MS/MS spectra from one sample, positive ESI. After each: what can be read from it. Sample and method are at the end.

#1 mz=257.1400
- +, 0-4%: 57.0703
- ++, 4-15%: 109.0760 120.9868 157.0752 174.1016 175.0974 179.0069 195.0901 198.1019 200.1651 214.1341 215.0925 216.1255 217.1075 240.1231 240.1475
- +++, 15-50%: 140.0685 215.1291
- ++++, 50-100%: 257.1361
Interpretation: Ranked ion formulas (unconfirmed): C14H17N4O+ 0.41. Mass differences fit C2H2O to 215.1291, C3H6 to 215.0925, HNCO to 214.1341. tR 350 s.

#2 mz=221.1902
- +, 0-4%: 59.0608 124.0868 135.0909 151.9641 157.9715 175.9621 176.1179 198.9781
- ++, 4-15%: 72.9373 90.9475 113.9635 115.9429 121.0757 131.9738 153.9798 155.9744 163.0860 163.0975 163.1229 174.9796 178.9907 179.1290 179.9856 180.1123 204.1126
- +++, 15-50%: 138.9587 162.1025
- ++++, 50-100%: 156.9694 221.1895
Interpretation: Reads as inorganic or metal-containing ion. tR 352 s.

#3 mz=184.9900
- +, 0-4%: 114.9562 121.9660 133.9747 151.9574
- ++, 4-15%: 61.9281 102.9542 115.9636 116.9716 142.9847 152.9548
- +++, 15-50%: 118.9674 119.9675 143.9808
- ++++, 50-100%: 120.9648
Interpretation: Reads as inorganic or metal-containing ion. tR 357 s.

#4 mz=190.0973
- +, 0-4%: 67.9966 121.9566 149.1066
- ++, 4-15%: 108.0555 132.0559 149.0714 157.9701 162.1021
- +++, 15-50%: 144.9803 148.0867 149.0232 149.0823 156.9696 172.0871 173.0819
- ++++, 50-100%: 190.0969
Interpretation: Best ion formula, uncertain: C10H12N3O+. tR 362 s.

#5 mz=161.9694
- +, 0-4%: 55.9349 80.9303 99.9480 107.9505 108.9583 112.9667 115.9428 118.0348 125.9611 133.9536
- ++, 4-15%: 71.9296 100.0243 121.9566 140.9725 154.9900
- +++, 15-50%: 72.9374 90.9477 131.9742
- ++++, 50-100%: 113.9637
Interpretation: Reads as inorganic or metal-containing ion. tR 364 s.

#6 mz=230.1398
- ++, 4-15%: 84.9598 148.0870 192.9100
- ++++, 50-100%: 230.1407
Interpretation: Composition C12H16N5+; not identified further. This scan alone may not settle the call. tR 366 s.

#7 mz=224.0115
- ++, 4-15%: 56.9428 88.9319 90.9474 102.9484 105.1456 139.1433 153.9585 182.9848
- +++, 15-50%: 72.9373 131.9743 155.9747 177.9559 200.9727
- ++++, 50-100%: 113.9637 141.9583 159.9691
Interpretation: Reads as inorganic or metal-containing ion. tR 389 s.

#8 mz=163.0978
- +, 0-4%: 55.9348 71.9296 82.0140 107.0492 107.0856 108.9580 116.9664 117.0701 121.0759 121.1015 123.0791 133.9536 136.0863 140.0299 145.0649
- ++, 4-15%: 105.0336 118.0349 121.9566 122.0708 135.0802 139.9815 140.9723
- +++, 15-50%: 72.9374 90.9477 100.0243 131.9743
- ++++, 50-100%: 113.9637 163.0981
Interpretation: Best ion formula, uncertain: C8H11N4+. The call may need more than this one scan. Much of the strong signal is not assigned to this ion. tR 617 s.

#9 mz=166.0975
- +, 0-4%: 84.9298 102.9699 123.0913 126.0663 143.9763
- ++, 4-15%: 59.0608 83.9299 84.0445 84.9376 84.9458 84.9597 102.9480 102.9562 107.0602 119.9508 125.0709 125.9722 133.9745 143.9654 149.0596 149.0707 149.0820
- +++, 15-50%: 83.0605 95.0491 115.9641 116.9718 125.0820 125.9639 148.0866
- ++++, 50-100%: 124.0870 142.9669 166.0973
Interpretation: C8H12N3O+; most likely C8H11N3O as [M+H]+. No structure assigned. Much of the strong signal is not assigned to this ion. tR 629 s.

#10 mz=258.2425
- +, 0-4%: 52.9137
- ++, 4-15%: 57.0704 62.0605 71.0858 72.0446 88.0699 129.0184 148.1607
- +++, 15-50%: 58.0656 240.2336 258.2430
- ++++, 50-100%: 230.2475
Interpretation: C15H32NO2+; most likely C15H31NO2 as [M+H]+. No structure assigned. tR 635 s.
Ranked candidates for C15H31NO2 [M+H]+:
  CCCCCCCCCCCCN(C=O)CCO (in silico): 0.20
  something else: 0.80
Peaks:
  m/z 57.0704 C4H9+
  m/z 58.0656 C3H8N+
  m/z 62.0605 C2H8NO+ loss of C13H24O
  m/z 71.0858 C5H11+ loss of C10H21NO2
  m/z 72.0446 C3H6NO+ loss of C12H26O
  m/z 230.2475 C14H32NO+ loss of CO
  m/z 258.2430 C15H32NO2+ precursor

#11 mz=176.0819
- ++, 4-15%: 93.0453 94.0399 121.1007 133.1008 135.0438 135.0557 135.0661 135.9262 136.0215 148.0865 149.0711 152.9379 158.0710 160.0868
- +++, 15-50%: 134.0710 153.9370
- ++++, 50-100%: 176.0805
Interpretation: Best ion formula, uncertain: C9H10N3O+. tR 637 s.

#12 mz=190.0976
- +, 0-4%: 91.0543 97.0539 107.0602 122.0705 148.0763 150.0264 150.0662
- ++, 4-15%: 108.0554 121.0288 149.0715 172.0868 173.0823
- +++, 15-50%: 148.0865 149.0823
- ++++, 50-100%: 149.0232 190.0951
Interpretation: Mass differences fit C2H2O to 148.0865. tR 637 s.

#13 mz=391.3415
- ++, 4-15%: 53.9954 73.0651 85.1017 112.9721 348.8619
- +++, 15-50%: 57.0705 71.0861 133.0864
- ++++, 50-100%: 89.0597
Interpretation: Tentatively 2-[2-[2-(2-tetradecoxyethoxy)ethoxy]ethoxy]ethanol, CCCCCCCCCCCCCCOCCOCCOCCOCCO or a related isomer (C22H46O5, [M+H]+). tR 649 s.
Ranked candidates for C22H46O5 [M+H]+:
  2-[2-[2-(2-tetradecoxyethoxy)ethoxy]ethoxy]ethanol, CCCCCCCCCCCCCCOCCOCCOCCOCCO: 0.38
  something else: 0.62
Peaks:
  m/z 57.0705 C4H9+
  m/z 71.0861 C5H11+
  m/z 73.0651 C4H9O+
  m/z 85.1017 C6H13+

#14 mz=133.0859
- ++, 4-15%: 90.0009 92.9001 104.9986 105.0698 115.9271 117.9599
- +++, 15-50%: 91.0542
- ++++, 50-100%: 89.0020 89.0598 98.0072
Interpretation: C6H13O3+; most likely C6H12O3 as [M+H]+. No structure assigned. Much of the strong signal is not assigned to this ion. tR 650 s.

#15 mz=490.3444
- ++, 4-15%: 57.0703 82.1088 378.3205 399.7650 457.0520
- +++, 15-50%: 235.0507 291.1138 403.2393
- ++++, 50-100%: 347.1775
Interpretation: Ranked ion formulas (unconfirmed): C29H49NO3P+ 0.13. tR 658 s.

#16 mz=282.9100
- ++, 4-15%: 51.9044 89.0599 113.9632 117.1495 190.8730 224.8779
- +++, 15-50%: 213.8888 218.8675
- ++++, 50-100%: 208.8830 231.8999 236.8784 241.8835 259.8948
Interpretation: Reads as inorganic or metal-containing ion. tR 663 s.

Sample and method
Acquired on: Q Exactive
Study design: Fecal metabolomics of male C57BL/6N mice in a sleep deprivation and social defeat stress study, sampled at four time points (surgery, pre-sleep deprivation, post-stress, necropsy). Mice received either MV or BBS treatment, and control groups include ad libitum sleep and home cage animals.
Run type: blank
Method: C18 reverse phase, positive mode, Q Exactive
Title: ONR Primary - Stool
